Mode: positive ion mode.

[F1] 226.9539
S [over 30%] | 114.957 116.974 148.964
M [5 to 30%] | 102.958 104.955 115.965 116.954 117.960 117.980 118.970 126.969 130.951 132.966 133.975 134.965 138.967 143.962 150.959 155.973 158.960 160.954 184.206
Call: Likely inorganic or metal-containing ion. Eluted at 12.2 min.

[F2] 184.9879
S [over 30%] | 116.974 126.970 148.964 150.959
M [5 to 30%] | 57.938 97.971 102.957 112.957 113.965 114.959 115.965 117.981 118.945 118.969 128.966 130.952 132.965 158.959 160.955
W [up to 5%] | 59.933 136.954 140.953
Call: Likely inorganic or metal-containing ion. Eluted at 12.2 min.

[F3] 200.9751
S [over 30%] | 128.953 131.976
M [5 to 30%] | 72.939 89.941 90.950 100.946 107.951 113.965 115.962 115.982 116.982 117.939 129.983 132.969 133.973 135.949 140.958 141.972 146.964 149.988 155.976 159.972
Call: Likely inorganic or metal-containing ion. Eluted at 12.4 min.

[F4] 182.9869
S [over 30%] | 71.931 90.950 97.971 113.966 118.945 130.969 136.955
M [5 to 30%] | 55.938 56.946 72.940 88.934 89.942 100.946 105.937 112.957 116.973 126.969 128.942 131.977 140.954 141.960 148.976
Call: Likely inorganic or metal-containing ion. Eluted at 12.4 min.

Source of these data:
Species: Mus musculus
Mass spectrometer: impact
Study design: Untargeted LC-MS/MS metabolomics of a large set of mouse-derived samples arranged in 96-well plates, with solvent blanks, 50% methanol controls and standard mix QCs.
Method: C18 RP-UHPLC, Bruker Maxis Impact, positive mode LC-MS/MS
